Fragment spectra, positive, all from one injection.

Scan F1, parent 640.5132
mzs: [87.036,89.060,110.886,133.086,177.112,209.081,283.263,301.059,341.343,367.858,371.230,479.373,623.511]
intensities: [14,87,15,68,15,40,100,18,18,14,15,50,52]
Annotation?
Fragments with one fitting formula: 89.060 C4H9O2+. Possible markers: 89.060 (polyethylene glycol unit). Elutes at 416 s. CE 35.

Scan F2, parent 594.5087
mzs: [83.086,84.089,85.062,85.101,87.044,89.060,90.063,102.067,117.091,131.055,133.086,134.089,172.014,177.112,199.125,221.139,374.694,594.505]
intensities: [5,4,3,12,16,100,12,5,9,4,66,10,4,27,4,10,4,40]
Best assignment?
Likely formula C36H64O5 ([M+NH4]+, ion C36H68NO5+). A better scan would help confirm this. Estimated probability 0.76. The spectrum may be mixed. Elutes at 413 s. CE 35.
Fragment ions: 83.086 = C6H11+; 85.101 = C6H13+; 87.044 = C4H7O2+; 117.091 = C6H13O2+; 594.505 = C36H68NO5+ (precursor)

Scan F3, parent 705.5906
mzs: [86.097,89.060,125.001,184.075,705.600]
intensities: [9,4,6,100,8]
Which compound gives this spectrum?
Lipid SM 34:0;O2 (C39H81N2O6P, [M+H]+); chains and positions are not fixed. A better scan would help confirm this. Estimated probability 0.91. The spectrum may be mixed. Elutes at 415 s. CE 35.
Fragment ions: 86.097 = C5H12N+; 125.001 = C2H6O4P+; 184.075 = C12H10NO+

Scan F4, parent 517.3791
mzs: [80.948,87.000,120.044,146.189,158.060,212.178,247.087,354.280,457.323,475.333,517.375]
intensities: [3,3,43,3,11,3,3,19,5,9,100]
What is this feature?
Candidate ion formulas, none certain: C34H49N2O2+ (67% of fragment height). The first would be C34H48N2O2 as [M+H]+. If C34H49N2O2+: peaks explained: 475.333 C31H43N2O2+, 354.280 C24H36NO+, 247.087 C16H11N2O+, 158.060 C10H8NO+, 120.044 C7H6NO+. Elutes at 415 s. CE 35.

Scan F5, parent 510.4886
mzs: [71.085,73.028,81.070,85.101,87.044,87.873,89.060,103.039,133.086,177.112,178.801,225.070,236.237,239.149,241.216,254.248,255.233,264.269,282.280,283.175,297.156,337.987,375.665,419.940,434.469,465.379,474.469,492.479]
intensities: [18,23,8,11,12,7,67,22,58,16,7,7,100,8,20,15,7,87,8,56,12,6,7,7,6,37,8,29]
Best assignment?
Likely formula C32H63NO3 ([M+H]+, ion C32H64NO3+). Class: Sphingolipids. A better scan would help confirm this. Estimated probability 0.92. The spectrum may be mixed. Elutes at 412 s. CE 35.
Fragment ions: 71.085 = C5H11+; 73.028 = C3H5O2+; 81.070 = C6H9+; 85.101 = C6H13+; 87.044 = C4H7O2+; 103.039 = C4H7O3+; 236.237 = C16H30N+; 241.216 = C15H29O2+; 254.248 = C16H32NO+; 264.269 = C18H34N+; 492.479 = C32H62NO2+ loss of H2O

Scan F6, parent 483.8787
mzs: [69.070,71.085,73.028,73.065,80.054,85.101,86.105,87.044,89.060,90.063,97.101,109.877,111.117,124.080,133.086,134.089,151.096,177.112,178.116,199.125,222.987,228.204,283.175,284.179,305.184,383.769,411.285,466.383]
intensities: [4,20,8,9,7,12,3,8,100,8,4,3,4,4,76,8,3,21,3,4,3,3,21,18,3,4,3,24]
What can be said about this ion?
Fragments with one fitting formula: 89.060 C4H9O2+, 87.044 C4H7O2+, 85.101 C6H13+, 73.065 C4H9O+, 73.028 C3H5O2+, 71.085 C5H11+. Possible markers: 89.060 (polyethylene glycol unit). The spectrum may be mixed. Elutes at 416 s. CE 35.

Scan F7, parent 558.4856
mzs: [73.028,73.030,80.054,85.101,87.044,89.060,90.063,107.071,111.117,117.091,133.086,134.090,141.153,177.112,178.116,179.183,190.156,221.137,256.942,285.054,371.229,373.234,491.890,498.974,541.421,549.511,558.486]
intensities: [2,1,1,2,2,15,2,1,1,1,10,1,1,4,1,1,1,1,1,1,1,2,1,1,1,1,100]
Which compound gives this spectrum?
Likely the lipid Cer 34:2;O2 (C34H65NO3, [M+Na]+). This ion alone may not settle the call. Estimated probability 0.71. The spectrum may be mixed. Elutes at 411 s. CE 35.
Fragment ions: 73.028 = C3H5O2+; 85.101 = C6H13+; 87.044 = C4H7O2+; 107.071 = C4H11O3+; 111.117 = C8H15+; 117.091 = C6H13O2+; 190.156 = C11H21NNa+; 558.486 = C34H65NNaO3+ (precursor)

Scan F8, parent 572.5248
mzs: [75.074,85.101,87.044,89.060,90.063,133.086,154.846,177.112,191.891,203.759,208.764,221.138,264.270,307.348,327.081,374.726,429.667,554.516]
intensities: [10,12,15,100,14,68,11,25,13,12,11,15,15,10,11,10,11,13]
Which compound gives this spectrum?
Best ion formula, uncertain: C34H70NO5+. Estimated probability 0.82. Elutes at 415 s. CE 35.
Fragment ions: 85.101 = C6H13+; 87.044 = C4H7O2+; 554.516 = C34H68NO4+ loss of H2O

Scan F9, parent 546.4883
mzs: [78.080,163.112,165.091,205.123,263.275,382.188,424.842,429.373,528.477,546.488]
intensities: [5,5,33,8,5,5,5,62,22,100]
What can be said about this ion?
Best ion formula, uncertain: C35H64NO3+. A better scan would help confirm this. Estimated probability 0.73. Elutes at 415 s. CE 35.
Fragment ions: 163.112 = C11H15O+; 165.091 = C10H13O2+; 205.123 = C13H17O2+; 429.373 = C29H49O2+; 528.477 = C35H62NO2+ loss of H2O; 546.488 = C35H64NO3+ (precursor)

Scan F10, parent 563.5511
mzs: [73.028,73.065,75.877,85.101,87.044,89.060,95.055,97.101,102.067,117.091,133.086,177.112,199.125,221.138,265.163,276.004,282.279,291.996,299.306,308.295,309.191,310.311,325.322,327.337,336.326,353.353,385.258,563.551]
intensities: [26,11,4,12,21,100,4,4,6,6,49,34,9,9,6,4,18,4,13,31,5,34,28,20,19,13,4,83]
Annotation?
Best ion formula, uncertain: C36H71N2O2+. This ion alone may not settle the call. Estimated probability 0.88. The spectrum may be mixed. Elutes at 414 s. CE 35.
Fragment ions: 73.028 = C3H5O2+; 73.065 = C4H9O+; 85.101 = C6H13+; 87.044 = C4H7O2+; 97.101 = C7H13+; 117.091 = C6H13O2+; 282.279 = C18H36NO+; 299.306 = C18H39N2O+; 308.295 = C20H38NO+; 310.311 = C20H40NO+; 325.322 = C20H41N2O+; 327.337 = C20H43N2O+; 336.326 = C22H42NO+; 353.353 = C22H45N2O+; 563.551 = C36H71N2O2+ (precursor)

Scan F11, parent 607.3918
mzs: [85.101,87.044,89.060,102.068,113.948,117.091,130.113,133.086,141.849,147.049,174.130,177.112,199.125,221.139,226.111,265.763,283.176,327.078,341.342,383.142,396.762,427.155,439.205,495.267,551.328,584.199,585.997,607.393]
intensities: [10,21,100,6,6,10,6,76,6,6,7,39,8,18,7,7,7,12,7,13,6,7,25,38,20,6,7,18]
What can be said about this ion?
Best ion formula, uncertain: C38H56O4P+. Elutes at 413 s. CE 35.

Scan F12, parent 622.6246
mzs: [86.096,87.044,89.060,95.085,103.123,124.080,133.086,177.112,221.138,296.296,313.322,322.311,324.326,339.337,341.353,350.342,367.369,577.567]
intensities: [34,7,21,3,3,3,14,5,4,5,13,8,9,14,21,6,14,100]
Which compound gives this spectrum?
Mass differences fit C2H7N to 577.567. Fragments with one fitting formula: 89.060 C4H9O2+, 87.044 C4H7O2+, 86.096 C5H12N+. Possible markers: 89.060 (polyethylene glycol unit), 86.096 (leucine or isoleucine immonium). The spectrum may be mixed. Elutes at 414 s. CE 35.

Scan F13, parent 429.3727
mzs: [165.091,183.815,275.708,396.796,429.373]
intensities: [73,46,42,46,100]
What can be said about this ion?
Best ion formula, uncertain: C29H49O2+. Elutes at 414 s. CE 35.

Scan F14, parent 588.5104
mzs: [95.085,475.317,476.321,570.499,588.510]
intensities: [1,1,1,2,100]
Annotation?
Best ion formula, uncertain: C36H66N3O3+. Estimated probability 0.50. Elutes at 413 s. CE 35.
Structure candidates for C36H65N3O3 [M+H]+, most likely first: CCCCCCCCNCC(O)CCCCCCCCCC(=O)NC(CCCCCC)CC(=O)NCc1ccccc1, p=12%; not listed, p=88%
Fragment ions: 95.085 = C7H11+; 570.499 = C36H64N3O2+ loss of H2O; 588.510 = C36H66N3O3+ (precursor)

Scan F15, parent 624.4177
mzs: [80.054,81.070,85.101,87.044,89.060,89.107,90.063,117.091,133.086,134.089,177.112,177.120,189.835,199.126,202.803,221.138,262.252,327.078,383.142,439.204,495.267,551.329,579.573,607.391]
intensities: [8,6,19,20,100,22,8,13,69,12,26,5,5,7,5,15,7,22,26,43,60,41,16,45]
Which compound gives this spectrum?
Mass differences fit NH3 to 607.391. Fragments with one fitting formula: 117.091 C6H13O2+, 89.107 C4H13N2+, 89.060 C4H9O2+, 87.044 C4H7O2+, 85.101 C6H13+, 81.070 C6H9+. Possible markers: 89.060 (polyethylene glycol unit). Candidate ion formulas, none certain: C31H59N3NaO8+ (84% of fragment height); C28H58N5O10+ (84% of fragment height). The spectrum may be mixed. Elutes at 411 s. CE 35.

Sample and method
Source: Homo sapiens
MS platform: Obitrap ID-X Tribrid
Clinical group: deceased body donor
Decomposition stage: Skeletonised
Material: tibial bone
Method: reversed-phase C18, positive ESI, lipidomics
Time: 834 days post-mortem
Study: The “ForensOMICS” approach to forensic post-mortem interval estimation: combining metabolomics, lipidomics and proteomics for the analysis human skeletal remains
